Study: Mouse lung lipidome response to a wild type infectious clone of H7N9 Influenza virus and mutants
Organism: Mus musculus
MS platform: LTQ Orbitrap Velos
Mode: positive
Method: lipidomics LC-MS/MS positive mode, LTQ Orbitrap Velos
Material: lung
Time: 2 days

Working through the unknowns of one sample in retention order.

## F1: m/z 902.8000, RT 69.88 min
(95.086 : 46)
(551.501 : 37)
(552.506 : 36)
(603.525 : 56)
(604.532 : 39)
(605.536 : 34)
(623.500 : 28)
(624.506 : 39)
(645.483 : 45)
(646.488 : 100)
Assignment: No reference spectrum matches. No confident formula. Small ions: 95.086 C7H11+.

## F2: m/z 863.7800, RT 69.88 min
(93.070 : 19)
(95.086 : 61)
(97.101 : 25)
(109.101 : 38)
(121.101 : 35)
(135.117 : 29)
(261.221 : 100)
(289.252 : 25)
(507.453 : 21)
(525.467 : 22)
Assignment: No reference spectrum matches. No confident formula. Small ions: 135.117 C10H15+, 121.101 C9H13+, 109.101 C8H13+, 97.101 C7H13+, 95.086 C7H11+, 93.070 C7H9+.

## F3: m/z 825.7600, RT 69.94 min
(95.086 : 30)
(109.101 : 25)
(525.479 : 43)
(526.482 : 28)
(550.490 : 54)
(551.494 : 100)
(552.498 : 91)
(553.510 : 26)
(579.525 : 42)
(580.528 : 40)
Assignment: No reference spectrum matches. No confident formula. Small ions: 109.101 C8H13+, 95.086 C7H11+.

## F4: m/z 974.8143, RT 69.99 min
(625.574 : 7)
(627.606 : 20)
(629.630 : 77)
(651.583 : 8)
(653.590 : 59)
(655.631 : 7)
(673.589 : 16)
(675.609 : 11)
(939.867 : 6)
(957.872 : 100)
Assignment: Best ion formula, uncertain: C63H108NO6+.

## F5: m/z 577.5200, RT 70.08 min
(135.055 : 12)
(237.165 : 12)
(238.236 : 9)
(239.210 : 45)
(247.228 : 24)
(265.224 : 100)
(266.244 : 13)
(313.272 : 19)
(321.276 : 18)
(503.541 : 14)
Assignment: The ion is C37H69O4+. A better scan would help confirm this.

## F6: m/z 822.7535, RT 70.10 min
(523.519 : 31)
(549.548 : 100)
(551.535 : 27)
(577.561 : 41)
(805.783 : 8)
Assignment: Best ion formula, uncertain: C51H100NO6+. (p = 0.81)

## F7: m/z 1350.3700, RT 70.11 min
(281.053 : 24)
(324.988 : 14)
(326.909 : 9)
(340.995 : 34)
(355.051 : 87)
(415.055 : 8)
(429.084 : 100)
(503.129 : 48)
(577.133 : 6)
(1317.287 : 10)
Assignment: Likely siloxane background ion. A better scan would help confirm this. (p = 0.93)

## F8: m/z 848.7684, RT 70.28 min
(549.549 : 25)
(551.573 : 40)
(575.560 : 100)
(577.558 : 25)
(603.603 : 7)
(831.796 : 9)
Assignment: Best ion formula, uncertain: C53H102NO6+.

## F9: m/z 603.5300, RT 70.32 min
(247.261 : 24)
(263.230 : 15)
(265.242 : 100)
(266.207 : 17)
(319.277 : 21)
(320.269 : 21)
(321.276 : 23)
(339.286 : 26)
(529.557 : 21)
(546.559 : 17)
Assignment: The ion is C39H71O4+. A better scan would help confirm this.

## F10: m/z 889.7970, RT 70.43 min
(577.557 : 22) C38H73O3+
(589.538 : 26) C35H73O6+
(590.578 : 70)
(591.548 : 100) C37H71N2O3+
(593.590 : 35) C42H75N+•
(602.555 : 28)
(603.584 : 41) C39H75N2O2+
(605.554 : 32) C39H73O4+
(617.545 : 47) C35H73N2O6+
(873.791 : 82)
Assignment: Best ion formula, uncertain: C55H105N2O6+. Another ion of the same compound would help confirm this. (p = 0.68)

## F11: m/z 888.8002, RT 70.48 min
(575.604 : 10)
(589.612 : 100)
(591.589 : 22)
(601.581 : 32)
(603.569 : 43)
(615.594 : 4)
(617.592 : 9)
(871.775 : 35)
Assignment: Best ion formula, uncertain: C56H106NO6+.

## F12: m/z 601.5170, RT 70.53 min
(93.070 : 27) C7H9+
(95.086 : 99) C7H11+
(97.101 : 31) C7H13+
(107.086 : 27) C8H11+
(109.101 : 66) C8H13+
(121.101 : 51) C9H13+
(123.117 : 36) C9H15+
(135.117 : 45) C10H15+
(263.237 : 27) C18H31O+
(601.519 : 100) precursor
Assignment: C39H69O4+; most likely C39H70O5 as [M+H-H2O]+. No structure assigned. (p = 0.85)

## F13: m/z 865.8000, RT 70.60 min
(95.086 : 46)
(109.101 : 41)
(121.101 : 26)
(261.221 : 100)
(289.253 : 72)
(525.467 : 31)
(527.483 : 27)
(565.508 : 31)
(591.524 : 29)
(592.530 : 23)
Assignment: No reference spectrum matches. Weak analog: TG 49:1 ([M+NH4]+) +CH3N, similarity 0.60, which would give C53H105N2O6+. No confident formula. Small ions: 121.101 C9H13+, 109.101 C8H13+, 95.086 C7H11+.

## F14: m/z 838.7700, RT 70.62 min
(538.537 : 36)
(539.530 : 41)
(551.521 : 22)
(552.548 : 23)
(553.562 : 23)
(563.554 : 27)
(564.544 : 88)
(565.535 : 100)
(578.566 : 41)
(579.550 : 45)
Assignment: Best ion formula, uncertain: C52H102NO6+. What was isolated is the M+2 isotope of that ion.

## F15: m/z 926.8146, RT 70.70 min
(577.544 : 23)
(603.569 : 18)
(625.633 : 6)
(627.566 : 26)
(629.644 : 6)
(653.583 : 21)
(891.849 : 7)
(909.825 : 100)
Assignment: The ion is C59H108NO6+. A better scan would help confirm this. Much of the strong signal is not assigned to this ion.

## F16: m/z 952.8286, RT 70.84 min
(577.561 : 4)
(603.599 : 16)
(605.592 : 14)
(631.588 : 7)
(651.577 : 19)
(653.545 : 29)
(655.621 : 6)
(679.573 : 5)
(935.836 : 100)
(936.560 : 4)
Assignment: Best ion formula, uncertain: C61H110NO6+. A better scan would help confirm this.

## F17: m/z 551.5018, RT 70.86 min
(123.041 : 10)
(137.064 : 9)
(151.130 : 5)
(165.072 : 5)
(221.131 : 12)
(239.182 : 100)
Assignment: The ion is C35H67O4+. A better scan would help confirm this.

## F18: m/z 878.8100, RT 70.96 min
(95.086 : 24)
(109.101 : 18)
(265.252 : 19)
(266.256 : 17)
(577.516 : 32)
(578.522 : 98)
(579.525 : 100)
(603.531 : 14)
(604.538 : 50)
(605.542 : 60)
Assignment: Best ion formula, uncertain: C55H108NO6+. A better scan would help confirm this.

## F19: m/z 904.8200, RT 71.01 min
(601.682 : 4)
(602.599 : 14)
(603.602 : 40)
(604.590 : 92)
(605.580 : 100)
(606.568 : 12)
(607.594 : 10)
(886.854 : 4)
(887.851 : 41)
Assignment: Best ion formula, uncertain: C57H108NO6+. What was isolated is the M+2 isotope of that ion.

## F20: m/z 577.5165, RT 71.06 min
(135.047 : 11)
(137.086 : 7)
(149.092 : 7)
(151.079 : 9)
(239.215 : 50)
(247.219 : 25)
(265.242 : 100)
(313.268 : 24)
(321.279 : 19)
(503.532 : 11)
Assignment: The ion is C37H69O4+. A better scan would help confirm this.

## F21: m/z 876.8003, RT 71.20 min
(575.596 : 46)
(577.577 : 100)
(579.575 : 35)
(603.573 : 90) C40H75O3+
(604.209 : 5)
(605.586 : 7) C40H77O3+
(859.867 : 15)
Assignment: The ion is C55H106NO6+. Likely class: Glycerolipids. A better scan would help confirm this. (p = 0.98)

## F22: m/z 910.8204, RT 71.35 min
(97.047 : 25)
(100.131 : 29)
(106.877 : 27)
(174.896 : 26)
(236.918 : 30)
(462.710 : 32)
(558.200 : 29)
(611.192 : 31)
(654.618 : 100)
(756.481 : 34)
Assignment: Best ion formula, uncertain: C59H108NO5+.

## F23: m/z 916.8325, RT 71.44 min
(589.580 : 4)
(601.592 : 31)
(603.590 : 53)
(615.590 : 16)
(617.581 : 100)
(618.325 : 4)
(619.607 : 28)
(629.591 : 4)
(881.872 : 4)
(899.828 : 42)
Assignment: Best ion formula, uncertain: C58H110NO6+.

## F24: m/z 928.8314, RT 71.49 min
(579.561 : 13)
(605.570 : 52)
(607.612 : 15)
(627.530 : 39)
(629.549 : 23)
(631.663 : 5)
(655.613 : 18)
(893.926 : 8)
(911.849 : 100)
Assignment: The ion is C59H110NO6+.

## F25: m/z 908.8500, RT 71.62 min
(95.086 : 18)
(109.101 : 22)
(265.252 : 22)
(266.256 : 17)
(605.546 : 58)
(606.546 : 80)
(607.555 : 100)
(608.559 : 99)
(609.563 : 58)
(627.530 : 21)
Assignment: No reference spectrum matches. No confident formula. Small ions: 109.101 C8H13+, 95.086 C7H11+.

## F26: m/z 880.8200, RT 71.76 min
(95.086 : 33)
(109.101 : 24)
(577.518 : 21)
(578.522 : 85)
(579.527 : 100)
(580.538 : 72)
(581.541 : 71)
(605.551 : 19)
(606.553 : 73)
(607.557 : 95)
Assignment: Best ion formula, uncertain: C55H108NO6+. What was isolated is the M+2 isotope of that ion.

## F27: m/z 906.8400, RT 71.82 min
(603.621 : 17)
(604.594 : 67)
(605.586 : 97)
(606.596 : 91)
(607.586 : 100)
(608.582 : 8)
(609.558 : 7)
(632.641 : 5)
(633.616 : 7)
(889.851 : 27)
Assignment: Best ion formula, uncertain: C57H110NO6+. What was isolated is the M+2 isotope of that ion.

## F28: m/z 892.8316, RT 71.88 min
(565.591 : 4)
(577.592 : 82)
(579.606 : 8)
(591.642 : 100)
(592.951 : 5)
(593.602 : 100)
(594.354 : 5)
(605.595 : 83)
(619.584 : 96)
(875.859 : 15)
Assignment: Best ion formula, uncertain: C56H110NO6+. A better scan would help confirm this.

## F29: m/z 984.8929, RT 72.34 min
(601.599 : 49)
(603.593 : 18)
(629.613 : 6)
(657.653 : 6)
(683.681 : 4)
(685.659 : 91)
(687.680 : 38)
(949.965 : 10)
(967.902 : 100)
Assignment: The ion is C63H118NO6+. A better scan would help confirm this.

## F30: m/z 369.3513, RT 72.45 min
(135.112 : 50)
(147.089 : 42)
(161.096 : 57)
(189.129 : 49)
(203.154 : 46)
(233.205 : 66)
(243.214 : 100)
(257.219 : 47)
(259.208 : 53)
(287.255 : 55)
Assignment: The ion is C27H45+. A better scan would help confirm this. Much of the strong signal is not assigned to this ion.

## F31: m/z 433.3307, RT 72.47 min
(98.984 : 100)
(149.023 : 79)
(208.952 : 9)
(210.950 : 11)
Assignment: Best ion formula, uncertain: C27H45O4+. Much of the strong signal is not assigned to this ion.

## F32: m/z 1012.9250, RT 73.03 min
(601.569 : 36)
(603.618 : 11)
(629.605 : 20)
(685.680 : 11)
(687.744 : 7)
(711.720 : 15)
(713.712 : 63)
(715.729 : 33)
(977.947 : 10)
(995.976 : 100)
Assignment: The ion is C65H122NO6+. A better scan would help confirm this.

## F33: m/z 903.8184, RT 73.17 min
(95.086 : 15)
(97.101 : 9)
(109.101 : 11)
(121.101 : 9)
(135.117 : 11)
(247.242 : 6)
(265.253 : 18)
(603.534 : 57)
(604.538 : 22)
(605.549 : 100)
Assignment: Best ion formula, uncertain: C57H108NO6+.

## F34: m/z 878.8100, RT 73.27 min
(576.584 : 5)
(577.574 : 79)
(578.559 : 59)
(579.572 : 100) C38H75O3+
(580.565 : 6)
(603.599 : 8)
(604.594 : 32)
(605.586 : 98) C40H77O3+
(861.842 : 22)
(878.822 : 10) precursor
Assignment: Best ion formula, uncertain: C55H108NO6+.
